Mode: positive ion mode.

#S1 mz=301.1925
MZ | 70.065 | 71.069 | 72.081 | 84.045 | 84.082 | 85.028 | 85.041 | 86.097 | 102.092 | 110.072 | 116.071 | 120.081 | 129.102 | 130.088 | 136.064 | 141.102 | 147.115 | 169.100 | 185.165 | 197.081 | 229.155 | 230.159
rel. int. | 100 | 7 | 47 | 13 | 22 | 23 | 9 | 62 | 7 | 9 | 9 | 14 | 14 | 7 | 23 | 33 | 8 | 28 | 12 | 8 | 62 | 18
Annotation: Small ions: 120.081 C8H10N+, 116.071 C5H10NO2+, 102.092 C5H12NO+, 86.097 C5H12N+, 85.041 C3H5N2O+, 85.028 C4H5O2+, 84.082 C5H10N+, 84.045 C4H6NO+, 72.081 C4H10N+, 70.065 C4H8N+. Retention 71 s.

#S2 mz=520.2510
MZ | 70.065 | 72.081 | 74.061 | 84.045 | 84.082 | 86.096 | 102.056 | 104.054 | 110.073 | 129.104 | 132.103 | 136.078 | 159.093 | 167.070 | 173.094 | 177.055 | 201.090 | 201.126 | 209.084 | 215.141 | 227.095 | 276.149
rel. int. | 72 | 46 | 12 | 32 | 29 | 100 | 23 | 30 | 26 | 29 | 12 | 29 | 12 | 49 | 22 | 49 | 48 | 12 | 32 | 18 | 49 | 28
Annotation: Small ions: 102.056 C4H8NO2+, 86.096 C5H12N+, 84.082 C5H10N+, 84.045 C4H6NO+, 74.061 C3H8NO+, 72.081 C4H10N+, 70.065 C4H8N+. Retention 100 s.

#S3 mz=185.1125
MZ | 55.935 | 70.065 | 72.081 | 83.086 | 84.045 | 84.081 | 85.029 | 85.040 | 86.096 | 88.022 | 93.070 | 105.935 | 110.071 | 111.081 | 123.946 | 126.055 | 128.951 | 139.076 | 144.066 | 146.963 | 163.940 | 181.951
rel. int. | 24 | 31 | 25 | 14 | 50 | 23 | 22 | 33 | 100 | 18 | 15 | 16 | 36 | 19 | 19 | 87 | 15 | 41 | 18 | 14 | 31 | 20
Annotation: Small ions: 93.070 C7H9+, 86.096 C5H12N+, 84.081 C5H10N+, 83.086 C6H11+, 72.081 C4H10N+, 70.065 C4H8N+. Retention 104 s.

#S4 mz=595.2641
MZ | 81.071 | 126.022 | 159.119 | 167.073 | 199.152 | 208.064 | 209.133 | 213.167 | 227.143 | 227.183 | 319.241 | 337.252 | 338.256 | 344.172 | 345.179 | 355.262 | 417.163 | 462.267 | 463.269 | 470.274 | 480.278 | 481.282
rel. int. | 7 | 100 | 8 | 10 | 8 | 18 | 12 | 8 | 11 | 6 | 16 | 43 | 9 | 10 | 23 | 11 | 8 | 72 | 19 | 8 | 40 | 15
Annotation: Small ions: 81.071 C6H9+. Retention 245 s.

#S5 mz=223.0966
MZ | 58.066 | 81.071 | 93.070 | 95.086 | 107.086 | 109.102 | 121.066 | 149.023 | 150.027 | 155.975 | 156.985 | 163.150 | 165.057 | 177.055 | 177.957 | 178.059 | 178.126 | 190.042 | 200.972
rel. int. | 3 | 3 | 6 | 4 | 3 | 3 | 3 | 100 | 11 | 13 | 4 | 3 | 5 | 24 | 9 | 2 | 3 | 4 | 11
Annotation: [M+H]+ of C12H14O4, probably Diethyl phthalate, CCOC(=O)c1ccccc1C(=O)OCC. Class: Benzene and substituted derivatives. Retention 267 s.
Possible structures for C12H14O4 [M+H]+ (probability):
Diethyl phthalate, CCOC(=O)c1ccccc1C(=O)OCC (90%)
something else (10%)
Peaks:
m/z 177.055 C10H9O3+ loss of C2H6O
m/z 149.023 C8H5O3+ loss of C4H10O
m/z 93.070 C7H9+

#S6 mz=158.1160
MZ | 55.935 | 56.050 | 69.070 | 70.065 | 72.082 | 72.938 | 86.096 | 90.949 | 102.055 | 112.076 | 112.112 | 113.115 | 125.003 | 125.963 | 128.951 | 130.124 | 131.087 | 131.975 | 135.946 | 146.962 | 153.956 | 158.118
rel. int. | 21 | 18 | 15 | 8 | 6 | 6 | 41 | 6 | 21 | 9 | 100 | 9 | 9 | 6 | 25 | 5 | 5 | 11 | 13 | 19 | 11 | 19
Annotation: Small ions: 112.112 C7H14N+, 112.076 C6H10NO+, 102.055 C4H8NO2+, 86.096 C5H12N+, 70.065 C4H8N+, 69.070 C5H9+. Retention 292 s.

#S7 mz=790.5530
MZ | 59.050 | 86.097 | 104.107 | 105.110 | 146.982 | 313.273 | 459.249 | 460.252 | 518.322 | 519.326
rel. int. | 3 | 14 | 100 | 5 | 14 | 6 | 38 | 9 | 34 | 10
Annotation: Small ions: 104.107 C5H14NO+, 86.097 C5H12N+. Retention 314 s.

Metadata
Species: Mus musculus
Acquired on: Q-Exactive
Preparation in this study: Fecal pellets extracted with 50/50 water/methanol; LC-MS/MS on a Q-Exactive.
Extract: 50/50 water/methanol
Treatment: room air control
Cage: 3
Setting: On counter
Latitude and longitude as deposited: 32.84 N, 117.26 W
Time: collection 13
Genotype: LDLR knockout
Material: feces
Dose: 8 weeks
Medium: high-fat diet
Data set: Mouse Fecal Metabolites
